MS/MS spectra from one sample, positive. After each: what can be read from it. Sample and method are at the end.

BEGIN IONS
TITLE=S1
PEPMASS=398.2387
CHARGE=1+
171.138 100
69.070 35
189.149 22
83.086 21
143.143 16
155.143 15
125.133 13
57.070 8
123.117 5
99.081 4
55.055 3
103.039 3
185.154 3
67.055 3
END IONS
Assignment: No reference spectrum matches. Tentative formulas, best first: C17H36NO9+, score 0.34; C21H36NO4S+, score 0.12. Fragments with one fitting formula: 125.133 C9H17+, 83.086 C6H11+, 69.070 C5H9+, 57.070 C4H9+. RT = 597 s

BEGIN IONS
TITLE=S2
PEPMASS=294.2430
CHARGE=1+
277.216 100 C18H29O2+ (NH3 lost)
170.118 95 C9H16NO2+
151.112 60 C10H15O+
107.086 40 C8H11+
81.070 39 C6H9+
67.055 37 C5H7+
93.070 32 C7H9+
95.049 31 C6H7O+
135.080 27 C9H11O+
79.054 27 C6H7+
161.133 26 C12H17+
99.080 26 C6H11O+
95.086 25 C7H11+
125.096 24 C8H13O+
294.243 24 precursor
71.086 23 C5H11+
133.101 22 C10H13+
81.034 21 C5H5O+
109.101 20 C8H13+
259.207 19 C18H27O+ (H2O + NH3 lost)
147.117 19 C11H15+
105.070 18 C8H9+
69.070 18 C5H9+
179.143 18 C12H19O+
135.117 17 C10H15+
241.195 16 C18H25+ (2 H2O + NH3 lost)
121.101 16 C9H13+
83.086 15 C6H11+
END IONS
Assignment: Tentatively the lipid FA 18:3;O amide (C18H31NO2, [M+H]+). Confidence 0.80. RT = 563 s

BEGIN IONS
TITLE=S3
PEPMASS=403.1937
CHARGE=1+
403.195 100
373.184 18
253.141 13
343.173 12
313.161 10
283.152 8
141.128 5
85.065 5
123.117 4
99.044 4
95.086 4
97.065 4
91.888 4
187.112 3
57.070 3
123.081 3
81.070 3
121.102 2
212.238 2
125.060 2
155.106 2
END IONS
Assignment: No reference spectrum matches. No confident formula. Precursor loses CH2O to 373.184, C2H4O2 to 343.173. Fragments with one fitting formula: 123.117 C9H15+, 121.102 C9H13+, 95.086 C7H11+, 57.070 C4H9+. RT = 573 s

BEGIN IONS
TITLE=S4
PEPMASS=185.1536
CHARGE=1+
69.070 100 C5H9+
83.086 49 C6H11+
55.055 18 C4H7+
185.154 9 precursor
57.070 8 C4H9+
84.960 5
114.956 3
123.117 3
117.980 2
END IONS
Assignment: C11H21O2+; most likely C11H20O2 as [M+H]+. No structure assigned. Confidence 0.88. RT = 598 s.
Ranked candidates for C11H20O2 [M+H]+: 6E-Nonenyl acetate, CCC=CCCCCCOC(C)=O: 0.05 | 3,7-dimethyloct-6-en-1-yl formate, CC(C)=CCCC(C)CCOC=O: 0.05 | something else: 0.90

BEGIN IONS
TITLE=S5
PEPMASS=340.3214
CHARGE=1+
340.322 100 precursor
111.117 13 C8H15+
268.301 13 C18H38N+ (C3H4O2 lost)
69.070 11 C5H9+
71.086 6 C5H11+
254.285 6 C17H36N+ (C4H6O2 lost)
58.066 6 C3H8N+
57.070 4 C4H9+
74.097 3 C4H12N+
143.143 2 C9H19O+
116.071 2 C5H10NO2+
299.313 2
95.086 1 C7H11+
113.132 1 C8H17+
98.060 1 C5H8NO+
69.034 1 C4H5O+
111.081 1 C7H11O+
85.065 1 C5H9O+
97.065 1 C6H9O+
83.086 1 C6H11+
55.055 1 C4H7+
160.170 1 C9H22NO+
109.102 1 C8H13+
113.060 1 C6H9O2+
91.888 1
321.269 1
70.995 1
END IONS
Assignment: C21H42NO2+; most likely C21H41NO2 as [M+H]+. No structure assigned. Confidence 0.84. RT = 576 s

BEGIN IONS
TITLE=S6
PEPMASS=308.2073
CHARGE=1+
171.138 100 C10H19O2+
69.070 87 C5H9+
98.984 49
83.086 35 C6H11+
57.070 19 C4H9+
155.143 18 C10H19O+
125.133 13 C9H17+
99.080 10 C6H11O+
183.138 9 C11H19O2+
55.055 8 C4H7+
123.117 8 C9H15+
81.070 6 C6H9+
151.096 6 C6H15O4+
97.065 5 C6H9O+
89.060 5 C4H9O2+
143.143 5 C9H19O+
185.154 4 C11H21O2+
67.055 4 C5H7+
189.149 4 C10H21O3+
95.085 3
85.065 3
220.906 2
101.060 2
71.086 2
59.050 2
113.060 2
END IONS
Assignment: Ion formula probably C14H30NO6+. Confidence 0.51. RT = 574 s

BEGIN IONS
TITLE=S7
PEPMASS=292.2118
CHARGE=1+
185.154 100 C11H21O2+
69.070 61 C5H9+
83.086 31 C6H11+
57.070 9 C4H9+
143.143 7 C9H19O+
125.133 7 C9H17+
155.143 6 C10H19O+
55.055 5 C4H7+
123.117 4
203.164 4
99.081 3
81.070 3
67.055 2
END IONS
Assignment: C14H30NO5+; most likely C14H26O5 as [M+NH4]+. No structure assigned. Class: Carboxylic acids and derivatives. Confidence 0.86. RT = 582 s

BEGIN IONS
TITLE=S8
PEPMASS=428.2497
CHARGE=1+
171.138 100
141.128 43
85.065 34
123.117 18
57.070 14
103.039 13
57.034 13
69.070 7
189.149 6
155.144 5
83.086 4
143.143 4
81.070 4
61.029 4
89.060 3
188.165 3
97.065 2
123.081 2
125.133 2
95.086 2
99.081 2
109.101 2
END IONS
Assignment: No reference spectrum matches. Tentative formulas, best first: C18H38NO10+, score 0.36. Fragments with one fitting formula: 123.117 C9H15+, 103.039 C4H7O3+, 69.070 C5H9+, 57.070 C4H9+, 57.034 C3H5O+. RT = 577 s

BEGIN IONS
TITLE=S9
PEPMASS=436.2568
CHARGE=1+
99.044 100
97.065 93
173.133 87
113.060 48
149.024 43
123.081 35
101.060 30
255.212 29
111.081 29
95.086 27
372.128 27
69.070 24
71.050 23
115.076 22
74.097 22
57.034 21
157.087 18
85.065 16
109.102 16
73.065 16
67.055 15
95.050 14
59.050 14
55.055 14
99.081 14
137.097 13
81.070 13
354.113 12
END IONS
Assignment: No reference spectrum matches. Tentative formulas, best first: C20H38NO9+, score 0.23. Fragments with one fitting formula: 109.102 C8H13+, 95.086 C7H11+, 81.070 C6H9+, 74.097 C4H12N+, 69.070 C5H9+, 67.055 C5H7+, 59.050 C3H7O+, 57.034 C3H5O+, 55.055 C4H7+. RT = 566 s

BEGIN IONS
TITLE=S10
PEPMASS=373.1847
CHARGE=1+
373.184 100 precursor
253.142 15
313.162 13 C14H26NaO6+ (C2H4O2 lost)
283.152 13
343.173 12 C15H28NaO7+ (CH2O lost)
141.127 6 C9H17O+
123.117 4 C9H15+
123.080 4 C8H11O+
284.267 4
85.065 3 C5H9O+
57.070 3 C4H9+
69.070 2 C5H9+
57.034 2 C3H5O+
81.070 2 C6H9+
97.065 2 C6H9O+
95.086 2 C7H11+
339.936 2
121.102 2 C9H13+
91.968 1
END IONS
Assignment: C16H30NaO8+; most likely C16H30O8 as [M+Na]+. No structure assigned. This ion alone may not settle the call. Confidence 0.89. RT = 565 s

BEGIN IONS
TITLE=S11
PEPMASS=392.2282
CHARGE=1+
149.024 100 C8H5O3+
97.065 86 C6H9O+
113.060 59 C6H9O2+
150.027 51
99.044 38 C5H7O2+
115.076 35 C6H11O2+
123.080 34 C8H11O+
109.065 28 C7H9O+
101.060 24 C5H9O2+
131.070 21 C6H11O3+
55.055 18 C4H7+
111.081 18 C7H11O+
71.086 17 C5H11+
59.050 16 C3H7O+
95.086 14 C7H11+
57.070 13 C4H9+
57.034 13 C3H5O+
93.070 12 C7H9+
99.080 12 C6H11O+
169.086 12 C9H13O3+
127.076 12 C7H11O2+
85.065 11 C5H9O+
69.070 10 C5H9+
125.060 10 C7H9O2+
137.096 10 C9H13O+
167.034 10 C8H7O4+
141.091 10 C8H13O2+
81.070 9 C6H9+
END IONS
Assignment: Ion formula probably C18H34NO8+. Confidence 0.76. RT = 565 s

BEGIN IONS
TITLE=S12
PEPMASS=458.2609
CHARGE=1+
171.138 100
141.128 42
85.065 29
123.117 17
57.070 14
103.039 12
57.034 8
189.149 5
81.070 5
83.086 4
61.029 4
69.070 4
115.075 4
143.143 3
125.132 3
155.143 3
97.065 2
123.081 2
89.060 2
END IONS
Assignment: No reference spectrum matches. Tentative formulas, best first: C19H40NO11+, score 0.39. Fragments with one fitting formula: 123.117 C9H15+, 103.039 C4H7O3+, 57.070 C4H9+, 57.034 C3H5O+. RT = 585 s

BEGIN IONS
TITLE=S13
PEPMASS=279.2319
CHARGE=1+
279.232 100 precursor
149.024 69
137.096 68 C9H13O+
109.102 36 C8H13+
95.086 23 C7H11+
121.101 21 C9H13+
261.222 20 C18H29O+ (H2O lost)
69.070 20 C5H9+
139.112 19 C9H15O+
123.117 17 C9H15+
149.133 14 C11H17+
57.071 14 C4H9+
135.117 14 C10H15+
81.070 13 C6H9+
203.180 12 C15H23+ (C3H8O2 lost)
151.112 12 C10H15O+
111.081 11 C7H11O+
193.160 10 C13H21O+ (C5H10O lost)
97.065 10 C6H9O+
67.055 9 C5H7+
107.086 8 C8H11+
243.212 8 C18H27+ (2 H2O lost)
137.133 8 C10H17+
177.128 8 C12H17O+
83.086 8 C6H11+
219.176 8 C15H23O+ (C3H8O lost)
115.076 7 C6H11O2+
123.081 7 C8H11O+
END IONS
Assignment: Ion formula C18H31O2+; adduct and structure open. Confidence 0.98. RT = 588 s

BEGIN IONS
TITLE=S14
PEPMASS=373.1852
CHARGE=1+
373.184 100 precursor
283.152 27
343.173 11 C15H28NaO7+ (CH2O lost)
313.163 10 C14H26NaO6+ (C2H4O2 lost)
69.070 9 C5H9+
83.086 5 C6H11+
111.044 5 C6H7O2+
101.060 4 C5H9O2+
171.138 4 C10H19O2+
95.086 3 C7H11+
109.101 2 C8H13+
129.055 2 C6H9O3+
81.070 2 C6H9+
69.045 2
57.070 2 C4H9+
187.112 2 C13H15O+
55.055 2 C4H7+
123.080 2 C8H11O+
132.131 2
109.065 2 C7H9O+
338.274 2
97.065 2 C6H9O+
97.102 2 C7H13+
350.713 2
106.073 2
54.956 1
91.890 1
93.070 1 C7H9+
END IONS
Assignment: C16H30NaO8+; most likely C16H30O8 as [M+Na]+. No structure assigned. This ion alone may not settle the call. Confidence 0.86. RT = 591 s

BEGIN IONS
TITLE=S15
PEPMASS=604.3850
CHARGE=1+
177.127 100 C12H17O+
263.164 65 C16H23O3+
207.102 59 C12H15O3+
87.044 43 C4H7O2+
121.065 16 C8H9O+
163.075 12 C10H11O2+
219.138 7 C14H19O2+
END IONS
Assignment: [M+NH4]+ of C34H50O8; best candidate, uncertain: Cc1cc(CCC(=O)OCCOCCOCCOC(=O)CCc2cc(C)c(O)c(C(C)(C)C)c2)cc(C(C)(C)C)c1O. Confidence 0.58. RT = 583 s.
Ranked candidates for C34H50O8 [M+NH4]+: Cc1cc(CCC(=O)OCCOCCOCCOC(=O)CCc2cc(C)c(O)c(C(C)(C)C)c2)cc(C(C)(C)C)c1O: 0.58 | something else: 0.42

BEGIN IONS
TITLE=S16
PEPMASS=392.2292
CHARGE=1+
149.024 100 C8H5O3+
97.065 59 C6H9O+
113.060 55 C6H9O2+
150.027 49
99.044 43 C5H7O2+
101.060 36 C5H9O2+
123.080 26 C8H11O+
109.065 24 C7H9O+
55.055 19 C4H7+
111.081 19 C7H11O+
69.070 18 C5H9+
59.050 16 C3H7O+
95.086 16 C7H11+
71.086 16 C5H11+
57.034 16 C3H5O+
167.034 13 C8H7O4+
115.075 13 C6H11O2+
121.101 12 C9H13+
169.086 11 C9H13O3+
67.055 11 C5H7+
99.081 11 C6H11O+
57.070 10 C4H9+
71.050 10 C4H7O+
88.076 10
137.096 10 C9H13O+
109.102 9 C8H13+
85.029 9 C4H5O2+
93.070 9 C7H9+
END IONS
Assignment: Ion formula probably C18H34NO8+. Confidence 0.76. RT = 591 s

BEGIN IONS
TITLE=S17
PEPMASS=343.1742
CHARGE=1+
343.173 100 precursor
283.152 27 C13H24NaO5+ (C2H4O2 lost)
313.162 14 C14H26NaO6+ (CH2O lost)
69.070 9 C5H9+
83.086 3 C6H11+
163.076 3 C10H11O2+
105.034 2 C7H5O+
97.065 2 C6H9O+
298.311 2
171.138 2 C10H19O2+
109.101 2 C8H13+
57.070 2 C4H9+
99.044 2 C5H7O2+
123.081 2 C8H11O+
55.055 1 C4H7+
123.116 1 C9H15+
95.086 1 C7H11+
81.070 1 C6H9+
85.029 1 C4H5O2+
152.152 1
232.175 1
121.101 1 C9H13+
313.196 1
269.757 1
127.151 1
113.060 1
END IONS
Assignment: C15H28NaO7+; most likely C15H28O7 as [M+Na]+. No structure assigned. This ion alone may not settle the call. Confidence 0.90. RT = 586 s

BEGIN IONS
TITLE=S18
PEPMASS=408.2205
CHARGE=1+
97.065 100 C6H9O+
99.044 45 C5H7O2+
115.076 44 C6H11O2+
113.060 43 C6H9O2+
101.060 37 C5H9O2+
131.071 33 C6H11O3+
109.065 31 C7H9O+
123.080 28 C8H11O+
57.034 23 C3H5O+
95.086 23 C7H11+
111.044 19 C6H7O2+
69.070 19 C5H9+
59.050 18 C3H7O+
111.081 17 C7H11O+
55.055 16 C4H7+
71.050 15 C4H7O+
74.097 15
81.070 14 C6H9+
125.060 13 C7H9O2+
67.055 13 C5H7+
85.065 13 C5H9O+
169.086 13 C9H13O3+
85.029 13 C4H5O2+
99.081 12 C6H11O+
73.065 10 C4H9O+
109.101 10 C8H13+
95.049 10 C6H7O+
149.023 9 C8H5O3+
END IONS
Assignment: C18H34NO9+; most likely C18H30O9 as [M+NH4]+. No structure assigned. This scan alone may not settle the call. Confidence 0.87. RT = 586 s

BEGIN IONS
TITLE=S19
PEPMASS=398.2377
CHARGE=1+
171.138 100 C10H19O2+
141.128 45 C9H17O+
85.065 34 C5H9O+
123.117 18 C9H15+
57.034 15 C3H5O+
57.070 13 C4H9+
69.070 7 C5H9+
103.039 7 C4H7O3+
83.086 5 C6H11+
81.070 5 C6H9+
189.149 4 C10H21O3+
155.143 4 C10H19O+
125.132 3
143.144 3
END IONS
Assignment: Ion formula probably C17H36NO9+. Confidence 0.60. RT = 571 s

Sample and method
MS platform: Q Exactive
Run type: blank
Dataset: Tiny Earth class project AH48 student samples
Keywords: Tiny Earth, AH 48, student experiment
